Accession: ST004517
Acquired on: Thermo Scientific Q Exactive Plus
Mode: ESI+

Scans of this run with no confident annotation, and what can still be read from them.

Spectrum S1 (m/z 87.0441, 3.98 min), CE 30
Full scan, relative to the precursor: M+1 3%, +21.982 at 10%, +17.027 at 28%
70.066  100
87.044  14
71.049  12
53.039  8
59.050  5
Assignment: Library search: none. No formula scored well. By mass alone: 71.049 C4H7O+, 59.050 C3H7O+.

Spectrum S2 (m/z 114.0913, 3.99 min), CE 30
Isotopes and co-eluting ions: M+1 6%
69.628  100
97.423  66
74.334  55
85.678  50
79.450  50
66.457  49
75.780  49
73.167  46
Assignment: Best ion formula, uncertain: C6H12NO+. This scan alone may not settle the call. Some main peaks are unassigned, so the spectrum may be mixed.

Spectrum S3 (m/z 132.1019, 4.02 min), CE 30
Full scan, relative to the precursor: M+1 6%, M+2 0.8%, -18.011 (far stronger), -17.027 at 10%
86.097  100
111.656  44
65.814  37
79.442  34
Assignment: Ion formula C6H14NO2+; adduct and structure open. This scan alone may not settle the call. Some main peaks are unassigned, so the spectrum may be mixed.

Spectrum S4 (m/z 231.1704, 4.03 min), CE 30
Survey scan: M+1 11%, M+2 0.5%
86.096  100 C5H12N+
69.070  5 C5H9+
231.170  4 C11H23N2O3+ precursor
Assignment: [M+H]+ of C11H22N2O3; a weak lead is H-Ile-Val-OH, CCC(C)C(N)C(=O)NC(C(=O)O)C(C)C or something close to it. Estimated probability 0.58.
Possible structures for C11H22N2O3 [M+H]+ (probability): H-Ile-Val-OH, CCC(C)C(N)C(=O)NC(C(=O)O)C(C)C 0.40; Leucylvaline, CC(C)CC(N)C(=O)NC(C(=O)O)C(C)C 0.06; not listed 0.54

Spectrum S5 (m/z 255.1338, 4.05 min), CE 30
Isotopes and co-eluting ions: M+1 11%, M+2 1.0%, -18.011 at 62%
175.123  100 C11H15N2+ (CH4O4 lost)
148.112  88 C10H14N+
196.116  47
84.081  22 C5H10N+
158.096  15 C11H12N+ (CH7NO4 lost)
94.065  13 C6H8N+
195.112  11 C10H15N2O2+ (C2H4O2 lost)
150.091  11 C9H12NO+
237.123  9 C12H17N2O3+ (H2O lost)
176.107  9 C11H14NO+ (CH5NO3 lost)
213.123  8 C10H17N2O3+ (C2H2O lost)
82.065  7 C5H8N+
98.984  6
163.123  5 C10H15N2+ (C2H4O4 lost)
89.060  5 C4H9O2+
219.112  5 C12H15N2O2+ (2 H2O lost)
213.142  5
134.096  4 C9H12N+
86.096  4 C5H12N+
Assignment: [M+H]+ of C12H18N2O4; best candidate, uncertain: pyrraline, NC(CCCCn1c(C=O)ccc1CO)C(=O)O. Likely class: Carboxylic acids and derivatives. Estimated probability 0.52.
Possible structures for C12H18N2O4 [M+H]+ (probability): pyrraline, NC(CCCCn1c(C=O)ccc1CO)C(=O)O 0.52; not listed 0.48

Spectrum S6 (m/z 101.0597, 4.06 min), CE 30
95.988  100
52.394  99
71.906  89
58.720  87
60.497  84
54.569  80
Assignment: Best ion formula, uncertain: C5H9O2+. This scan alone may not settle the call. Some main peaks are unassigned, so the spectrum may be mixed. The spectrum may be mixed.

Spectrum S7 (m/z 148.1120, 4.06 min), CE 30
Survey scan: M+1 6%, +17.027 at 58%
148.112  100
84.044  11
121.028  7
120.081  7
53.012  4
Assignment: Best ion formula, uncertain: C10H14N+. This scan alone may not settle the call.

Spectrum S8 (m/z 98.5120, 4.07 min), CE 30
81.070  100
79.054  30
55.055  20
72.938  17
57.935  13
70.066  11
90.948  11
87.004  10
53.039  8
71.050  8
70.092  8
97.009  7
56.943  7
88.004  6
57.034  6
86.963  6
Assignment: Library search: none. No formula scored well.

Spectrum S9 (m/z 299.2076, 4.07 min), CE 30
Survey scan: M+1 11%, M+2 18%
254.150  100 C12H20N3O3+ (C2H7N lost)
195.113  80 C10H15N2O2+
87.044  22 C4H7O2+
89.060  18
70.066  11 C4H8N+
212.139  11 C10H18N3O2+ (C4H9NO lost)
283.174  11
84.081  10 C5H10N+
194.129  10 C10H16N3O+
86.096  8 C5H12N+
237.133  8
219.123  7 C11H15N4O+ (C3H12O2 lost)
167.056  5
239.103  5
131.070  5 C6H11O3+
185.991  5
133.087  5
255.156  4
270.250  4
Assignment: Best ion formula, uncertain: C14H27N4O3+. Estimated probability 0.70.

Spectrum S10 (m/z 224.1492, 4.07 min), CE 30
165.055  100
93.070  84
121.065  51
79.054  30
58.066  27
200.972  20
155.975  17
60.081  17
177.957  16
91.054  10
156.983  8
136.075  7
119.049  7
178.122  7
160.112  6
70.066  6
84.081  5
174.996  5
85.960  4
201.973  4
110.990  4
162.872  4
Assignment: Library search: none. No formula scored well. By mass alone: 60.081 C3H10N+, 58.066 C3H8N+. The spectrum may be mixed.

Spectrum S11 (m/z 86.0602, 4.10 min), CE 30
86.060  100 C4H8NO+ precursor
69.070  9
69.034  8 C4H5O+ (NH3 lost)
58.066  3 C3H8N+ (CO lost)
59.050  2 C3H7O+ (HCN lost)
70.021  1
52.063  1
Assignment: Ion formula C4H8NO+; adduct and structure open. Estimated probability 1.00. The spectrum may be mixed.

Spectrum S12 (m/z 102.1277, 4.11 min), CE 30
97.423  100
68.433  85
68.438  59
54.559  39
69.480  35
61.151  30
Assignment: Best ion formula, uncertain: C6H16N+. This scan alone may not settle the call. Some main peaks are unassigned, so the spectrum may be mixed. The spectrum may be mixed.

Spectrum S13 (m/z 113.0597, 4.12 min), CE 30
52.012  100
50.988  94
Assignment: Best ion formula, uncertain: C6H9O2+. Another ion of the same compound would help confirm this. Some main peaks are unassigned, so the spectrum may be mixed. The spectrum may be mixed.

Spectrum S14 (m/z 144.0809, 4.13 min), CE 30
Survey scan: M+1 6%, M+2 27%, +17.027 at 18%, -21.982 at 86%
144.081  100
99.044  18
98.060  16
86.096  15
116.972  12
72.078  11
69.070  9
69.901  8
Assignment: Ion formula C10H10N+; adduct and structure open. This scan alone may not settle the call.

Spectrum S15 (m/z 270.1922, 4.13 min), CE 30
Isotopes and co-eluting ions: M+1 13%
270.192  100 C12H24N5O2+ precursor
211.144  73 C11H19N2O2+ (CH5N3 lost)
103.039  50
235.117  38
183.149  24 C10H19N2O+ (C2H5N3O lost)
89.060  23
87.044  15 C4H7O2+
221.093  12
98.060  11 C5H8NO+
133.086  10
253.166  10 C12H21N4O2+ (NH3 lost)
253.127  10
70.066  9 C4H8N+
86.096  9 C5H12N+
127.039  8
60.056  8
84.081  7 C5H10N+
121.086  7
166.122  6 C10H16NO+
131.069  5
207.123  5 C10H15N4O+ (C2H9NO lost)
235.061  4
Assignment: C12H24N5O2+; most likely C12H23N5O2 as [M+H]+. No structure assigned. Estimated probability 0.70.
Possible structures for C12H23N5O2 [M+H]+ (probability): cyclo(L-Leu-Arg), CC(C)CC1NC(=O)C(CCCNC(=N)N)NC1=O 0.30; CCC(C)C1NC(=O)C(CCCNC(=N)N)NC1=O (in silico) 0.05; not listed 0.65

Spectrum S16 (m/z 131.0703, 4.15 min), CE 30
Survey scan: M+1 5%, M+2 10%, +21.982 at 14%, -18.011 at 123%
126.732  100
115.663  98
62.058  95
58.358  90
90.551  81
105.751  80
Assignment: Best ion formula, uncertain: C6H11O3+. This scan alone may not settle the call. Some main peaks are unassigned, so the spectrum may be mixed.

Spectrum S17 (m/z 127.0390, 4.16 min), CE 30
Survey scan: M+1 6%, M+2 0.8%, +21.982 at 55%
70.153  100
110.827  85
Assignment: Best ion formula, uncertain: C6H7O3+. Another ion of the same compound would help confirm this. Some main peaks are unassigned, so the spectrum may be mixed.

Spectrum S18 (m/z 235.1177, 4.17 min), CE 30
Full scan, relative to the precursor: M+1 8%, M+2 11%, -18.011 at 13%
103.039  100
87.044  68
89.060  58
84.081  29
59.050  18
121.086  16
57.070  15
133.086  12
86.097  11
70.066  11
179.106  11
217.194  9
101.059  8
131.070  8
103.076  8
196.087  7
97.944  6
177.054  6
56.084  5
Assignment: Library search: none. No formula scored well. Precursor loses C6H10O4 to 89.060. By mass alone: 133.086 C6H13O3+, 131.070 C6H11O3+, 121.086 C5H13O3+, 103.076 C5H11O2+, 103.039 C4H7O3+, 101.059 C5H9O2+, 89.060 C4H9O2+, 87.044 C4H7O2+, 86.097 C5H12N+, 84.081 C5H10N+, 70.066 C4H8N+, 57.070 C4H9+. Possible markers: 89.060 (polyethylene glycol unit), 84.081 (lysine or pipecolate immonium).

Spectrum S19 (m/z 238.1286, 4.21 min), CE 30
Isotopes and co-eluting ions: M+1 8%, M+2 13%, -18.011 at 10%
89.060  100 C4H9O2+
133.086  34 C6H13O3+
84.081  10 C5H10N+
129.102  7
87.044  6 C4H7O2+
70.066  6 C4H8N+
151.097  6 C6H15O4+ (C3H5NO2 lost)
86.096  6 C5H12N+
194.080  6
193.134  5
192.065  4
177.113  4 C8H17O4+ (CH3NO2 lost)
142.049  4 C6H8NO3+ (C3H12O3 lost)
Assignment: Best ion formula, uncertain: C9H20NO6+. Estimated probability 0.77.
Possible structures (probability): 2-[2-[2-(2-hydroxyethoxy)ethoxy]ethoxy]ethyl carbamate, NC(=O)OCCOCCOCCOCCO as [M+H]+ 0.17; OCCOCCOCCOC1OC2OC12 as [M+NH4]+ 0.07; not listed 0.76

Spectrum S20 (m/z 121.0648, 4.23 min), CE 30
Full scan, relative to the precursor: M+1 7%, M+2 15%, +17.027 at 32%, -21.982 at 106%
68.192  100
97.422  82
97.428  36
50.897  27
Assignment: Ion formula C8H9O+; adduct and structure open. May be an in-source fragment. Some main peaks are unassigned, so the spectrum may be mixed.

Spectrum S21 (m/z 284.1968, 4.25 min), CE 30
239.149  100
284.197  62 C14H26N3O3+ precursor
266.186  55 C14H24N3O2+ (H2O lost)
89.060  55
133.086  42
124.087  37 C6H10N3+
142.097  34 C6H12N3O+
248.176  27 C14H22N3O+ (2 H2O lost)
81.045  24 C4H5N2+
107.060  23 C6H7N2+
125.071  19 C6H9N2O+
103.039  8 C4H7O3+
177.112  8
70.066  7 C4H8N+
95.060  7 C5H7N2+
84.081  7 C5H10N+
195.122  6
90.063  6
57.070  5 C4H9+
Assignment: C14H26N3O3+; most likely C14H25N3O3 as [M+H]+. No structure assigned. Estimated probability 0.78. The spectrum may be mixed.

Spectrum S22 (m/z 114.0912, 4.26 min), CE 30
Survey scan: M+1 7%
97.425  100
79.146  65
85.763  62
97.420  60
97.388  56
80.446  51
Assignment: Best ion formula, uncertain: C6H12NO+. This scan alone may not settle the call. Some main peaks are unassigned, so the spectrum may be mixed.
